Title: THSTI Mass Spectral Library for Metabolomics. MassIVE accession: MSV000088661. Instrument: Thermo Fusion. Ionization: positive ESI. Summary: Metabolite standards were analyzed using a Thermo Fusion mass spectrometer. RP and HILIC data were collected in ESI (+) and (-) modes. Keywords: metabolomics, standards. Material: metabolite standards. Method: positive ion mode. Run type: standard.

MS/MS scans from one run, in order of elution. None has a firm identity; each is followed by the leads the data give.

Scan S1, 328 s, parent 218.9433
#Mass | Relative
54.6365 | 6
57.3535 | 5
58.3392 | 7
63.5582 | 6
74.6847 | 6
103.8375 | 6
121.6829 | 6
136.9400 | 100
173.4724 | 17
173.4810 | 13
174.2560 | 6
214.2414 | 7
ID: Reads as inorganic or metal-containing ion. This scan alone may not settle the call. Confidence 0.78.

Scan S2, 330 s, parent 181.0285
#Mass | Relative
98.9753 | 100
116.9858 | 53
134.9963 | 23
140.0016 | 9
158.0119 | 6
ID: Likely calcium adduct ion: CaC6H9N2O2+. Confidence 0.89.

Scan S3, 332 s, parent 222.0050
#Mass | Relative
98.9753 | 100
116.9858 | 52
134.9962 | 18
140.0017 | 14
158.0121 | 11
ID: Likely calcium adduct ion: CaC6H9NO4Na+. Confidence 0.94.

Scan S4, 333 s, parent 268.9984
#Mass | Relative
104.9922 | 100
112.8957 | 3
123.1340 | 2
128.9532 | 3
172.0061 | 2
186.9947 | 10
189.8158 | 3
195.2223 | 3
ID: Likely salt cluster ion: C6H9O6Na4+. Confidence 0.97.

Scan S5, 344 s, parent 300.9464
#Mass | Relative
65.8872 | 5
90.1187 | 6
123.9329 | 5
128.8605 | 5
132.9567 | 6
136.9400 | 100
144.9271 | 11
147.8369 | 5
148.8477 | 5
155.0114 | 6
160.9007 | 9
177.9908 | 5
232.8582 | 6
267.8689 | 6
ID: Likely salt cluster ion: C6H9O6Na2K2+. This scan alone may not settle the call. Confidence 0.95.

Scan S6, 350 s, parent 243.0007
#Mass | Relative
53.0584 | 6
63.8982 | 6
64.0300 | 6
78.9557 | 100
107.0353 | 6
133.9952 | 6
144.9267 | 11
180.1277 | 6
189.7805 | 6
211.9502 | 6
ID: Reads as inorganic or metal-containing ion. Confidence 0.65.

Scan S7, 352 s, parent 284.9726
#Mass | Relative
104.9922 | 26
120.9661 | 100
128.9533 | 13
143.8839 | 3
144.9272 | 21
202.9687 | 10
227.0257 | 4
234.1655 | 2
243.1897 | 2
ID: Reads as inorganic or metal-containing ion. Confidence 0.80.

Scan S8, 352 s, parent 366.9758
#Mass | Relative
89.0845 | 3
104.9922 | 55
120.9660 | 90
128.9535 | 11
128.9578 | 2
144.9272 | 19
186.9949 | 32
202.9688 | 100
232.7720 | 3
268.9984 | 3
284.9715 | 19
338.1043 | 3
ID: Likely salt cluster ion: C6H12O10PNa4+. Confidence 0.93.

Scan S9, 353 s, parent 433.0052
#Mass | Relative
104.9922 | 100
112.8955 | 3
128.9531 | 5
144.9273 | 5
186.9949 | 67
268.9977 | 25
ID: Likely salt cluster ion: C10H15O10Na6+. Confidence 0.87.

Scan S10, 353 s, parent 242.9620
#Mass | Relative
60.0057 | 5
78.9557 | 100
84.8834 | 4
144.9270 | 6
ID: Reads as inorganic or metal-containing ion. Confidence 0.65.

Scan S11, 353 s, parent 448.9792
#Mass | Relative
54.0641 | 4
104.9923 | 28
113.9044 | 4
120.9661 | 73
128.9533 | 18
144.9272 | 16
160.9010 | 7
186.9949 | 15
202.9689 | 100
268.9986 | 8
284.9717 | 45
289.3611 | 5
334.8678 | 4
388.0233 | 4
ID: Reads as inorganic or metal-containing ion. Confidence 0.80.

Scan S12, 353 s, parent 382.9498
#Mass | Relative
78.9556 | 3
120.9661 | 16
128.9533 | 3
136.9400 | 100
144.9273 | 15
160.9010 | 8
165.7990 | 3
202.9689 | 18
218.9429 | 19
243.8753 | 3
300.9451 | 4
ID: Reads as inorganic or metal-containing ion. Confidence 0.80.

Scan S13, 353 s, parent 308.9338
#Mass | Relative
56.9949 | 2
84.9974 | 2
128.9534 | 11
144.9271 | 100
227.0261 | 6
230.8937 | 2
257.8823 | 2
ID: Reads as inorganic or metal-containing ion. Confidence 0.65.

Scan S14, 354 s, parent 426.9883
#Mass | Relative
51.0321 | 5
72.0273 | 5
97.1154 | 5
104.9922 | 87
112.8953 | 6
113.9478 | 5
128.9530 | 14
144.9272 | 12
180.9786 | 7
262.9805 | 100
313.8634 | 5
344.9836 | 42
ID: Reads as inorganic or metal-containing ion. Confidence 0.80.

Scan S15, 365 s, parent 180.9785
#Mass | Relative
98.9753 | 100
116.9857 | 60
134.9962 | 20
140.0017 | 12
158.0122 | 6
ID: Reads as inorganic or metal-containing ion. Confidence 0.80.

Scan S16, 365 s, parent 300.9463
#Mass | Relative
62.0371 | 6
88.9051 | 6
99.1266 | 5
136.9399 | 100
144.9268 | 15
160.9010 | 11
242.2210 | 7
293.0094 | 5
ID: Likely salt cluster ion: C6H9O6Na2K2+. This scan alone may not settle the call. Confidence 0.95.

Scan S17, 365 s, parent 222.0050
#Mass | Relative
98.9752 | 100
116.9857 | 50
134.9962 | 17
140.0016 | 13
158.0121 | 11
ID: Likely calcium adduct ion: CaC6H9NO4Na+. Confidence 0.94.

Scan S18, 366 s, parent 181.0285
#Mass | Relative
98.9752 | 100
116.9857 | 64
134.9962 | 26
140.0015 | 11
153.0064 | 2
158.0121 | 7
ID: Likely calcium adduct ion: CaC6H9N2O2+. Confidence 0.89.

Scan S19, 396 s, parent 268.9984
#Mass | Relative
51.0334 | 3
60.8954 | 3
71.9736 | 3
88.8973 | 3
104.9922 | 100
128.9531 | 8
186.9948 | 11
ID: Likely salt cluster ion: C6H9O6Na4+. Confidence 0.97.

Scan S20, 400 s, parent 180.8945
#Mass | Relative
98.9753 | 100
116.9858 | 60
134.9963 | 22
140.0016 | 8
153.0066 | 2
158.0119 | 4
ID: Reads as inorganic or metal-containing ion. Confidence 0.80.

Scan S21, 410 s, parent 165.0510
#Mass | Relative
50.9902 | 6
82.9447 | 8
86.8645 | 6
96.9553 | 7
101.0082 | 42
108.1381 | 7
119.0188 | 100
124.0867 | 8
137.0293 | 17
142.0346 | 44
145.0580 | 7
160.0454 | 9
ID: Likely magnesium adduct ion: MgC6H9N2O2+. Confidence 0.76.

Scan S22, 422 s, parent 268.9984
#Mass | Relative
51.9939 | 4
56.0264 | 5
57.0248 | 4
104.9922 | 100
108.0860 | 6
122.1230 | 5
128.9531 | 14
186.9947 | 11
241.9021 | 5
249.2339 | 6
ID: Likely salt cluster ion: C6H9O6Na4+. Confidence 0.97.

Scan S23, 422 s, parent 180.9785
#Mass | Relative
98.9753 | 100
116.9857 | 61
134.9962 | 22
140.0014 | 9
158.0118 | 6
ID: Reads as inorganic or metal-containing ion. Confidence 0.80.

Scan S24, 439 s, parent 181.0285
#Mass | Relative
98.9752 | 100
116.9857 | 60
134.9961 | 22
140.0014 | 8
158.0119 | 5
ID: Likely calcium adduct ion: CaC6H9N2O2+. Confidence 0.89.

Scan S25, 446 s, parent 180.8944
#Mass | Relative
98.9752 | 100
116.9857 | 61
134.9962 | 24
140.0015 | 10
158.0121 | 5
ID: Reads as inorganic or metal-containing ion. Confidence 0.80.

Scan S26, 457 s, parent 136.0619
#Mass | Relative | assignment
64.0593 | 6 | 
119.0348 | 21 | C5H3N4+ loss of NH3
136.0614 | 100 | C5H6N5+ precursor
ID: The ion is C5H6N5+. This scan alone may not settle the call. Confidence 0.98.

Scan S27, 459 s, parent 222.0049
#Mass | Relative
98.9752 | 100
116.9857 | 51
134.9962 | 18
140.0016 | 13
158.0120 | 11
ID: Likely calcium adduct ion: CaC6H9NO4Na+. Confidence 0.94.

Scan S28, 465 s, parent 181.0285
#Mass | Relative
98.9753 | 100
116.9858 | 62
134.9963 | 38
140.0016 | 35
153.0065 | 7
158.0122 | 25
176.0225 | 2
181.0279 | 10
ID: Likely calcium adduct ion: CaC6H9N2O2+. Confidence 0.89.

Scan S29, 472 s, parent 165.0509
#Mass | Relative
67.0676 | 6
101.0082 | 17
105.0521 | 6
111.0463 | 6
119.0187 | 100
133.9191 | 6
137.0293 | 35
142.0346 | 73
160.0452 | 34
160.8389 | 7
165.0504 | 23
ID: Likely magnesium adduct ion: MgC6H9N2O2+. Confidence 0.76.
